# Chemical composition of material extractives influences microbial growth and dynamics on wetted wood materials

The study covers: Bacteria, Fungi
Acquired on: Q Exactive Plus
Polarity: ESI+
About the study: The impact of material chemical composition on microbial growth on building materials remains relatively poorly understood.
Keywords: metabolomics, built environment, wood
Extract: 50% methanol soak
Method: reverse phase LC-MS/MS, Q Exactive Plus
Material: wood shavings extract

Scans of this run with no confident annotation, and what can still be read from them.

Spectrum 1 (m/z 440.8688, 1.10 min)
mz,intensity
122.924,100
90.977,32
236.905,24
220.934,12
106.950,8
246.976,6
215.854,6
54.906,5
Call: Reads as inorganic or metal-containing ion. (p = 0.80)

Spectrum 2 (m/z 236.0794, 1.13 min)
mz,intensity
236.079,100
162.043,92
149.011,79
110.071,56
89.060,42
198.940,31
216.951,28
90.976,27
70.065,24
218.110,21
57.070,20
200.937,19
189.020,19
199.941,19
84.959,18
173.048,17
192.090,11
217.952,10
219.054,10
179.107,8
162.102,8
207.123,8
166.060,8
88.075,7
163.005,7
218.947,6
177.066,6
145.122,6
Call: Neutral losses: CO2 to 192.090. Small ions: 89.060 C4H9O2+, 88.075 C4H10NO+, 70.065 C4H8N+, 57.070 C4H9+. Often a marker: 89.060 (polyethylene glycol unit), 70.065 (proline immonium); isomers are possible.

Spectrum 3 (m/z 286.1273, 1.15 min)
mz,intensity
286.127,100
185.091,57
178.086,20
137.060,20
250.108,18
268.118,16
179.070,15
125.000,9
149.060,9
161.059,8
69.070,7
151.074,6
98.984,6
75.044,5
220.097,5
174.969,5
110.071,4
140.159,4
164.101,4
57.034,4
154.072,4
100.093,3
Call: Neutral losses: H2O to 268.118. Small ions: 110.071 C5H8N3+, 75.044 C3H7O2+, 69.070 C5H9+, 57.034 C3H5O+.

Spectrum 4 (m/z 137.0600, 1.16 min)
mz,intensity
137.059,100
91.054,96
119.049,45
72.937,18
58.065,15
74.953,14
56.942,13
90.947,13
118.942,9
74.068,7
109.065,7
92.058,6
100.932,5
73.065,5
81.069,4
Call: Fragments: 119.049 C8H7O+, 109.065 C7H9O+, 91.054 C7H7+. C8H9O2+; most likely C8H8O2 as [M+H]+. No structure assigned. (p = 0.72).
Structure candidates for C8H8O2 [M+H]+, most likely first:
Phenylacetic acid, O=C(O)Cc1ccccc1, p=0.04
7,7a-dihydro-4H-1-benzofuran-2-one, O=C1C=C2CC=CCC2O1, p=0.04
4-ethylcyclohexa-3,5-diene-1,2-dione, CCC1=CC(=O)C(=O)C=C1, p=0.04
something else, p=0.88

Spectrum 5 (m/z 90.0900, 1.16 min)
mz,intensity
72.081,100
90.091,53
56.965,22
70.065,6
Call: Small ions: 72.081 C4H10N+.

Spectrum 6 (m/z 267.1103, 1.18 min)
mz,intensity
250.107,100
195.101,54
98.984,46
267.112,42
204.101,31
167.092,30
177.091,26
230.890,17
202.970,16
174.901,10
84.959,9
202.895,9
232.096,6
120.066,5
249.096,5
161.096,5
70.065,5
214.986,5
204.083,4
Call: Best ion formula, uncertain: C11H20KN2O3+. Another ion of the same compound would help confirm this. (p = 0.54)

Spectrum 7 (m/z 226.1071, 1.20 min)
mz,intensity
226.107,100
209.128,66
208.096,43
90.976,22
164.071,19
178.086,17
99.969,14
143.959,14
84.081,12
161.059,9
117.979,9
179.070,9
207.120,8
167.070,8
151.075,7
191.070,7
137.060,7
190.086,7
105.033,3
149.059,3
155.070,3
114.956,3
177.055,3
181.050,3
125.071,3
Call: C11H16NO4+; most likely C11H15NO4 as [M+H]+. No structure assigned. (p = 0.73)

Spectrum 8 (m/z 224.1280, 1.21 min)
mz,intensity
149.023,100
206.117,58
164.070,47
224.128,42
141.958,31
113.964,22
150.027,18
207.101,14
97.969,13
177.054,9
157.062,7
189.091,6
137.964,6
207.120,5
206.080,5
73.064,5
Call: Best ion formula, uncertain: C12H18NO3+.
